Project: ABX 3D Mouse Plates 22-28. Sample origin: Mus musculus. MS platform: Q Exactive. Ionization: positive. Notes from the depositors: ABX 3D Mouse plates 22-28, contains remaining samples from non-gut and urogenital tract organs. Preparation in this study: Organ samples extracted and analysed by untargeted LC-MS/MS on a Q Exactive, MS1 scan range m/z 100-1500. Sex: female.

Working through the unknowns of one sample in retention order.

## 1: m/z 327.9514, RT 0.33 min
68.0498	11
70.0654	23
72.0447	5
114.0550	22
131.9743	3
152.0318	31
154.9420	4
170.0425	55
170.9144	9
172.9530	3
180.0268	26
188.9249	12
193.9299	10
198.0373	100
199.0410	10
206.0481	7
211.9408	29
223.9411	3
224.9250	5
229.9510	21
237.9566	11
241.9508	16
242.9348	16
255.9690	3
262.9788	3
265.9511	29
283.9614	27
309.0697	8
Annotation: Mass differences fit CO2 to 283.9614, C3H2O3 to 241.9508. Fragments with one fitting formula: 114.0550 C5H8NO2+, 70.0654 C4H8N+, 68.0498 C4H6N+.

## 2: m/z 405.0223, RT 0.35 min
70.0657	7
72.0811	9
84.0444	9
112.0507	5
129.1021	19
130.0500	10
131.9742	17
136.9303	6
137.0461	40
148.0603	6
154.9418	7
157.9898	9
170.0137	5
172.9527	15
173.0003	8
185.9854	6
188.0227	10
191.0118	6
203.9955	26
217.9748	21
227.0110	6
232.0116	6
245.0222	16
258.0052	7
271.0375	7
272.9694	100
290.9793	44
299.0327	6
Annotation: Fragments with one fitting formula: 137.0461 C5H5N4O+, 130.0500 C5H8NO3+, 129.1021 C6H13N2O+, 112.0507 C4H6N3O+, 84.0444 C4H6NO+, 72.0811 C4H10N+, 70.0657 C4H8N+.

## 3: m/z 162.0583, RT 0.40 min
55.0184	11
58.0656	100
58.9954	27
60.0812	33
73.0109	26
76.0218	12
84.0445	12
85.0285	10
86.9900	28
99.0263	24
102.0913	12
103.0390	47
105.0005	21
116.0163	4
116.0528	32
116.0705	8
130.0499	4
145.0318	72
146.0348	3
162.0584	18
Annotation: Likely formula C6H11NO2S ([M+H]+, ion C6H12NO2S+). Likely class: Carboxylic acids and derivatives. (p = 0.87).
Possible structures for C6H11NO2S [M+H]+ (probability): CC1(C)NC(C(=O)O)CS1, p=13%; 2-ethyl-1,3-thiazolidine-4-carboxylic acid, CCC1NC(C(=O)O)CS1, p=12%; other, p=75%
Fragment ions: 55.0184 = C3H3O+; 58.0656 = C3H8N+; 58.9954 = C2H3S+; 60.0812 = C3H10N+; 73.0109 = C3H5S+; 76.0218 = C2H6NS+; 84.0445 = C4H6NO+; 85.0285 = C4H5O2+; 86.9900 = C3H3OS+; 99.0263 = C5H7S+; 102.0913 = C5H12NO+; 105.0005 = C3H5O2S+; 116.0528 = C5H10NS+; 116.0705 = C5H10NO2+; 145.0318 = C6H9O2S+; 162.0584 = C6H12NO2S+ (precursor)

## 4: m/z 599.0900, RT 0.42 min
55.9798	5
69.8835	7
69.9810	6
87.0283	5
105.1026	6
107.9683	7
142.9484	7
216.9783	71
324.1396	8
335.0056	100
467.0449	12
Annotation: Fragments with one fitting formula: 105.1026 C4H13N2O+. Tentative formulas, best first: C26H23N4O9S2+ (71% of fragment height).

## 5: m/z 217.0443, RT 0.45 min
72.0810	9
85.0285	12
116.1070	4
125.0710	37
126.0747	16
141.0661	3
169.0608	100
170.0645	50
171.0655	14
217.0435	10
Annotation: Fragments with one fitting formula: 169.0608 C7H9N2O3+, 85.0285 C4H5O2+.

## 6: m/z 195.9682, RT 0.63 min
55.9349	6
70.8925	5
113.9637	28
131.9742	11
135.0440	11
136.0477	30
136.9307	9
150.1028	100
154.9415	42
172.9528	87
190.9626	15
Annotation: Reads as inorganic or metal-containing ion. (p = 0.80)

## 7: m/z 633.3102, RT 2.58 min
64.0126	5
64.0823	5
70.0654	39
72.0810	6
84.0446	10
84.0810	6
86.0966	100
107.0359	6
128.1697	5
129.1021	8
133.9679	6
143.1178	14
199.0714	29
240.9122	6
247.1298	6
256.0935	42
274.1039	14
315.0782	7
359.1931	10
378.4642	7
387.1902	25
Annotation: Ion formula probably C26H45N6O12+. (p = 0.59).
Fragment ions: 70.0654 = C4H8N+; 72.0810 = C4H10N+; 84.0446 = C4H6NO+; 84.0810 = C5H10N+; 86.0966 = C5H12N+; 107.0359 = C4H3N4+; 129.1021 = C6H13N2O+; 143.1178 = C7H15N2O+; 199.0714 = C8H11N2O4+; 256.0935 = C10H14N3O5+; 274.1039 = C10H16N3O6+; 315.0782 = C7H15N4O10+; 359.1931 = C15H27N4O6+; 387.1902 = C18H29NO8+•

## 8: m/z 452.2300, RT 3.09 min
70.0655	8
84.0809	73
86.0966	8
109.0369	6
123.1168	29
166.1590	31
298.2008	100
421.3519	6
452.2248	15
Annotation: Fragments with one fitting formula: 166.1590 C11H20N+, 123.1168 C9H15+, 86.0966 C5H12N+, 84.0809 C5H10N+, 70.0655 C4H8N+. Tentative formulas, best first: C20H38NO8S+ (94% of fragment height).

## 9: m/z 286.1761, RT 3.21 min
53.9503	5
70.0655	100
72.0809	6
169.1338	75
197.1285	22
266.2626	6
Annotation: Tentatively Pro-Val-Ala, CC(NC(=O)C(NC(=O)C1CCCN1)C(C)C)C(=O)O or a related isomer (C13H23N3O4, [M+H]+). (p = 0.69).
Possible structures for C13H23N3O4 [M+H]+ (probability): Pro-Val-Ala, CC(NC(=O)C(NC(=O)C1CCCN1)C(C)C)C(=O)O, p=69%; other, p=31%
Fragment ions: 70.0655 = C4H8N+; 72.0809 = C4H10N+; 169.1338 = C9H17N2O+; 197.1285 = C10H17N2O2+

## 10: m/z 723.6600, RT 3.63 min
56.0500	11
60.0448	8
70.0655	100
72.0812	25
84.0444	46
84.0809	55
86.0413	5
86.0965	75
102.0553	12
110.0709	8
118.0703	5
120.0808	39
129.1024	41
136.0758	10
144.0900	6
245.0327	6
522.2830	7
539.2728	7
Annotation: Tentative formulas, best first: C44H87N2O5+ (84% of fragment height). If C44H87N2O5+: main product ions: 136.0758 C8H10NO+, 129.1024 C6H13N2O+, 120.0808 C8H10N+, 102.0553 C4H8NO2+, 86.0965 C5H12N+, 84.0809 C5H10N+, 84.0444 C4H6NO+, 72.0812 C4H10N+, 70.0655 C4H8N+, 60.0448 C2H6NO+, 56.0500 C3H6N+.

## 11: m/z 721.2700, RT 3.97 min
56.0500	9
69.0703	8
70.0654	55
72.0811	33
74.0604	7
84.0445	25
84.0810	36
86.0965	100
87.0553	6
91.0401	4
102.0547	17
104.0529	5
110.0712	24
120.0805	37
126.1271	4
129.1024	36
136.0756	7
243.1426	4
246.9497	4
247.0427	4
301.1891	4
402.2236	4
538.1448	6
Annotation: Fragments with one fitting formula: 136.0756 C8H10NO+, 129.1024 C6H13N2O+, 120.0805 C8H10N+, 110.0712 C5H8N3+, 102.0547 C4H8NO2+, 87.0553 C3H7N2O+, 86.0965 C5H12N+, 84.0810 C5H10N+, 84.0445 C4H6NO+, 74.0604 C3H8NO+, 72.0811 C4H10N+, 70.0654 C4H8N+, 69.0703 C5H9+, 56.0500 C3H6N+.

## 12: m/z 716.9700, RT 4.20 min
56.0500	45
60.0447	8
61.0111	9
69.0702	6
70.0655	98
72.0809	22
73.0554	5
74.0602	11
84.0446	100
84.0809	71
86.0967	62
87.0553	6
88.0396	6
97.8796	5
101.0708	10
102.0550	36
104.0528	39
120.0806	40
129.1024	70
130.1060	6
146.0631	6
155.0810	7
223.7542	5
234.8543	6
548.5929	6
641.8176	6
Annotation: Fragments with one fitting formula: 129.1024 C6H13N2O+, 120.0806 C8H10N+, 102.0550 C4H8NO2+, 101.0708 C4H9N2O+, 88.0396 C3H6NO2+, 87.0553 C3H7N2O+, 86.0967 C5H12N+, 84.0809 C5H10N+, 84.0446 C4H6NO+, 74.0602 C3H8NO+, 72.0809 C4H10N+, 70.0655 C4H8N+, 69.0702 C5H9+, 60.0447 C2H6NO+, 56.0500 C3H6N+.

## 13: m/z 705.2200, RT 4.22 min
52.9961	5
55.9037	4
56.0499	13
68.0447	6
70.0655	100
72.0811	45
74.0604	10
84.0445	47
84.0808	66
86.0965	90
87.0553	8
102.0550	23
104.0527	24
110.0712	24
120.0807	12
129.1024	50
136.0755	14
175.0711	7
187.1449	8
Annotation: Fragments with one fitting formula: 136.0755 C8H10NO+, 129.1024 C6H13N2O+, 120.0807 C8H10N+, 110.0712 C5H8N3+, 102.0550 C4H8NO2+, 87.0553 C3H7N2O+, 86.0965 C5H12N+, 84.0808 C5H10N+, 84.0445 C4H6NO+, 74.0604 C3H8NO+, 72.0811 C4H10N+, 70.0655 C4H8N+, 56.0499 C3H6N+.

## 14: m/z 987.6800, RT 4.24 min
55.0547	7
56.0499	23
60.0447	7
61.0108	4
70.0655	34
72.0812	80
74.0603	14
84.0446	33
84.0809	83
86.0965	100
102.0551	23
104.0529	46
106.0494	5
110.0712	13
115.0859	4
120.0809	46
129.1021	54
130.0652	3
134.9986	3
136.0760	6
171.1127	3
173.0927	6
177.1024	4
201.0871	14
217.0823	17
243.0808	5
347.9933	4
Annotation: Fragments with one fitting formula: 136.0760 C8H10NO+, 129.1021 C6H13N2O+, 120.0809 C8H10N+, 110.0712 C5H8N3+, 106.0494 C3H8NO3+, 102.0551 C4H8NO2+, 86.0965 C5H12N+, 84.0809 C5H10N+, 84.0446 C4H6NO+, 74.0603 C3H8NO+, 72.0812 C4H10N+, 70.0655 C4H8N+, 60.0447 C2H6NO+, 56.0499 C3H6N+, 55.0547 C4H7+.

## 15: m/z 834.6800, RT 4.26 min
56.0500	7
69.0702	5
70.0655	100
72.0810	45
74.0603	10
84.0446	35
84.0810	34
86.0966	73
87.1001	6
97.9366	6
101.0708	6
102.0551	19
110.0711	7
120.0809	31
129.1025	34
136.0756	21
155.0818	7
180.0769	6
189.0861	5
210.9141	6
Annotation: Fragments with one fitting formula: 155.0818 C7H11N2O2+, 136.0756 C8H10NO+, 129.1025 C6H13N2O+, 120.0809 C8H10N+, 110.0711 C5H8N3+, 102.0551 C4H8NO2+, 101.0708 C4H9N2O+, 86.0966 C5H12N+, 84.0810 C5H10N+, 84.0446 C4H6NO+, 74.0603 C3H8NO+, 72.0810 C4H10N+, 70.0655 C4H8N+, 69.0702 C5H9+, 56.0500 C3H6N+.

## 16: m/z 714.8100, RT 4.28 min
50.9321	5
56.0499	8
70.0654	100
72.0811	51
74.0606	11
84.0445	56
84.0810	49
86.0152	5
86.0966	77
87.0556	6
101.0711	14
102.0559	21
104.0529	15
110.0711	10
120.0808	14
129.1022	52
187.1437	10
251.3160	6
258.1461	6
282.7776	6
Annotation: Fragments with one fitting formula: 129.1022 C6H13N2O+, 120.0808 C8H10N+, 110.0711 C5H8N3+, 101.0711 C4H9N2O+, 87.0556 C3H7N2O+, 86.0966 C5H12N+, 84.0810 C5H10N+, 84.0445 C4H6NO+, 74.0606 C3H8NO+, 72.0811 C4H10N+, 70.0654 C4H8N+, 56.0499 C3H6N+.

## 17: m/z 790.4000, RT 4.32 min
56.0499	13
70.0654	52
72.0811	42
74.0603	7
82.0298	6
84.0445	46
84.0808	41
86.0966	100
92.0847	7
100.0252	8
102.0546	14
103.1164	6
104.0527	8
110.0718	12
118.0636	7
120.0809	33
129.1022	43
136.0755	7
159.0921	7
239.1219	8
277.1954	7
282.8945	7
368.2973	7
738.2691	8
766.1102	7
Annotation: Fragments with one fitting formula: 159.0921 C10H11N2+, 136.0755 C8H10NO+, 129.1022 C6H13N2O+, 120.0809 C8H10N+, 102.0546 C4H8NO2+, 86.0966 C5H12N+, 84.0808 C5H10N+, 84.0445 C4H6NO+, 74.0603 C3H8NO+, 72.0811 C4H10N+, 70.0654 C4H8N+, 56.0499 C3H6N+.

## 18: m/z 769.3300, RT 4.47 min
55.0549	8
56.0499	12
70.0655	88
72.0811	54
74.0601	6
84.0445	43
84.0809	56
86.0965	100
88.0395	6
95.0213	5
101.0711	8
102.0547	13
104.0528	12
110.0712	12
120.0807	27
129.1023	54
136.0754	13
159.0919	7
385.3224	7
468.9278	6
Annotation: Fragments with one fitting formula: 159.0919 C10H11N2+, 136.0754 C8H10NO+, 129.1023 C6H13N2O+, 120.0807 C8H10N+, 110.0712 C5H8N3+, 102.0547 C4H8NO2+, 101.0711 C4H9N2O+, 88.0395 C3H6NO2+, 86.0965 C5H12N+, 84.0809 C5H10N+, 84.0445 C4H6NO+, 74.0601 C3H8NO+, 72.0811 C4H10N+, 70.0655 C4H8N+, 56.0499 C3H6N+, 55.0549 C4H7+.

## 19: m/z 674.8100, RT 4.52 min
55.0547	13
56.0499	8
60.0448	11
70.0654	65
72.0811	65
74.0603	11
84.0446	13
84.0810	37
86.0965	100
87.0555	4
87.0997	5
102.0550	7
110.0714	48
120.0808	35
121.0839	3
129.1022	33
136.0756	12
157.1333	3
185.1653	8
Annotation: Fragments with one fitting formula: 136.0756 C8H10NO+, 129.1022 C6H13N2O+, 120.0808 C8H10N+, 110.0714 C5H8N3+, 102.0550 C4H8NO2+, 86.0965 C5H12N+, 84.0810 C5H10N+, 84.0446 C4H6NO+, 74.0603 C3H8NO+, 72.0811 C4H10N+, 70.0654 C4H8N+, 60.0448 C2H6NO+, 56.0499 C3H6N+, 55.0547 C4H7+.
